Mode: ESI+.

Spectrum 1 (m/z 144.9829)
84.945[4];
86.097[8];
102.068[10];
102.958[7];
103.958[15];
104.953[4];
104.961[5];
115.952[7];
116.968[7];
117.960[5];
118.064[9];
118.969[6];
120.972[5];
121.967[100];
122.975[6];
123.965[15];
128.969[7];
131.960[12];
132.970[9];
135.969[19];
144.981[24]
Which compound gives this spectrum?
Likely inorganic or metal-containing ion. Estimated probability 0.80. RT = 7.7 min

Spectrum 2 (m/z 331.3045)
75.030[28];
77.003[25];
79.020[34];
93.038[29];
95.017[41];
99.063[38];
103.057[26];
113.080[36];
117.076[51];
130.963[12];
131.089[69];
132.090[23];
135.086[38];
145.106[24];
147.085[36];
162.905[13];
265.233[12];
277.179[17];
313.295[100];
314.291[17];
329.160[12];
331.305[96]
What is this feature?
Ion formula probably C20H43OS+. Some main peaks are unassigned, so the spectrum may be mixed. RT = 7.6 min

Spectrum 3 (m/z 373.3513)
75.027[10] C3H7S+;
77.005[21] C2H5OS+;
91.057[5] C4H11S+;
95.016[30];
99.063[5];
101.045[3];
117.076[6];
120.054[4];
129.074[3];
131.089[9] C7H15S+;
147.086[6];
225.048[4];
285.012[10];
295.285[6];
313.295[32] C20H41S+ (loss of C3H8O);
314.296[7];
331.305[100] C20H43OS+ (loss of C3H6);
332.309[21];
333.306[4];
349.311[15];
355.071[3];
356.067[4]
Best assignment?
Ion formula probably C23H49OS+. Estimated probability 0.51. RT = 7.7 min

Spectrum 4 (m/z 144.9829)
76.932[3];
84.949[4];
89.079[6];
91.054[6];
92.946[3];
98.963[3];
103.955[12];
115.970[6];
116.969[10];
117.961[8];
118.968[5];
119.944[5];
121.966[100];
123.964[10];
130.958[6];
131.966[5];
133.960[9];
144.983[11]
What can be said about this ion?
Likely inorganic or metal-containing ion. Estimated probability 0.80. RT = 7.7 min

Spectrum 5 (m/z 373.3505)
75.025[8];
77.005[13] C2H5OS+;
81.072[3];
85.047[3];
91.058[3];
95.016[18];
97.047[3];
99.064[4];
113.078[3];
115.024[3];
117.074[3];
131.088[3];
135.088[4];
145.104[3];
147.083[7];
285.268[3];
313.292[19] C20H41S+ (loss of C3H8O);
331.304[100] C20H43OS+ (loss of C3H6);
332.307[16];
333.301[4];
349.315[11];
355.070[6]
What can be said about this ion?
Ion formula probably C23H49OS+. Estimated probability 0.51. RT = 7.7 min

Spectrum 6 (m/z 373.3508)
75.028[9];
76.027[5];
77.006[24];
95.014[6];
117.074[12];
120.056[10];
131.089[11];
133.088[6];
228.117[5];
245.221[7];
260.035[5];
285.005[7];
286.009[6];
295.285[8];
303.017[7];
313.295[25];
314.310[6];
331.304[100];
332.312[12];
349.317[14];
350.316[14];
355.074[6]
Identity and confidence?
Neutral losses: C3H6 to 331.304. Fragments with one fitting formula: 120.056 C6H6N3+. RT = 7.6 min

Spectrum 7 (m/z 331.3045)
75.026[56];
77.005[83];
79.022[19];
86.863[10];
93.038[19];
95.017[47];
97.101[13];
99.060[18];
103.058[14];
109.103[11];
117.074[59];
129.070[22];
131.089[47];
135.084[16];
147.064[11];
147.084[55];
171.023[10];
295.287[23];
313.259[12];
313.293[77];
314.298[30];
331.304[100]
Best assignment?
Neutral losses: H2O to 313.293. Fragments with one fitting formula: 129.070 C10H9+, 97.101 C7H13+. RT = 7.6 min

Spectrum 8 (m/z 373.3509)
77.007[14] C2H5OS+;
95.017[25];
96.019[5];
111.115[5];
113.081[6];
115.060[5];
117.074[9] C6H13S+;
119.054[13];
131.089[8] C7H15S+;
147.085[16] C7H15OS+;
149.098[5];
161.101[6];
267.002[5];
285.013[9];
299.059[5];
313.292[24] C20H41S+ (loss of C3H8O);
331.305[100] C20H43OS+ (loss of C3H6);
332.126[5];
332.307[39];
349.318[12];
355.067[8];
356.071[5]
Annotation?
Ion formula probably C23H49OS+. Estimated probability 0.57. RT = 7.7 min

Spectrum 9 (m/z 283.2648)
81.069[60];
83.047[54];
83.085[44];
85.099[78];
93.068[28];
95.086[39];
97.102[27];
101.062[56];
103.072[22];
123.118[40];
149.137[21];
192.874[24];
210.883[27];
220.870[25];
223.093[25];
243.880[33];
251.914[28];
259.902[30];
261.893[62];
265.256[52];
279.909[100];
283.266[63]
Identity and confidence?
Fragments with one fitting formula: 97.102 C7H13+, 95.086 C7H11+, 83.085 C6H11+. RT = 7.5 min

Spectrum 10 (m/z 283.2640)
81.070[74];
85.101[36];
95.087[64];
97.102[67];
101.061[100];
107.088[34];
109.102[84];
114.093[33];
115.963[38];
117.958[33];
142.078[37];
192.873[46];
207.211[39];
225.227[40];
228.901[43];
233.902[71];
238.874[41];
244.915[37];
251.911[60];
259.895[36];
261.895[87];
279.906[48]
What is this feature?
Fragments with one fitting formula: 97.102 C7H13+, 85.101 C6H13+, 81.070 C6H9+. RT = 7.5 min

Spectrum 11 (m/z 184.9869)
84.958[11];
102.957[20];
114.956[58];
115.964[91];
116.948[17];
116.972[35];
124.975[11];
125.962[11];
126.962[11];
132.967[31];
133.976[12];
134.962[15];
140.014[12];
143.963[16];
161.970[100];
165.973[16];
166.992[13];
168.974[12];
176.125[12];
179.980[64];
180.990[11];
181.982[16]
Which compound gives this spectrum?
Likely inorganic or metal-containing ion. Estimated probability 0.65. RT = 7.7 min

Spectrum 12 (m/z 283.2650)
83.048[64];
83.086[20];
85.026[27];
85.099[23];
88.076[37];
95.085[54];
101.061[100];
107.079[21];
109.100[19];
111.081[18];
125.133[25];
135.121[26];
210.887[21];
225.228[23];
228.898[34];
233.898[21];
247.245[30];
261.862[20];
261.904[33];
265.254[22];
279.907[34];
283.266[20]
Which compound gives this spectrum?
Ion formula probably C18H35O2+. Some main peaks are unassigned, so the spectrum may be mixed. RT = 7.5 min

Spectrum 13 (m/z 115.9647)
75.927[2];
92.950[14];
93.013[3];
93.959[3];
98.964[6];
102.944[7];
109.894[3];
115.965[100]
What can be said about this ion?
Likely inorganic or metal-containing ion. This scan alone may not settle the call. Estimated probability 0.78. RT = 7.7 min

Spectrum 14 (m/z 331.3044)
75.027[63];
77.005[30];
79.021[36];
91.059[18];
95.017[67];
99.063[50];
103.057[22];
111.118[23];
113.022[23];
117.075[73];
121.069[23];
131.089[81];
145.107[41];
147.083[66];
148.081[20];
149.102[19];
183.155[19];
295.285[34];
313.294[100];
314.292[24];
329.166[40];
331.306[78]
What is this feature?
Neutral losses: H2O to 313.294. RT = 7.6 min

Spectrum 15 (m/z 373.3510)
77.006[12] C2H5OS+;
83.084[5];
95.016[24];
101.044[4];
111.064[5];
117.074[6] C6H13S+;
131.090[6] C7H15S+;
147.083[10];
149.099[7];
155.185[5];
207.033[4];
285.015[5];
287.015[5];
313.295[33] C20H41S+ (loss of C3H8O);
314.292[6];
331.305[100] C20H43OS+ (loss of C3H6);
332.268[4];
332.309[23];
333.303[7];
349.318[25];
350.315[4];
355.080[7]
Identity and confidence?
Ion formula probably C23H49OS+. Estimated probability 0.61. RT = 7.6 min

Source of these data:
Acquired on: maXis
Run details: run type: blank
Dataset: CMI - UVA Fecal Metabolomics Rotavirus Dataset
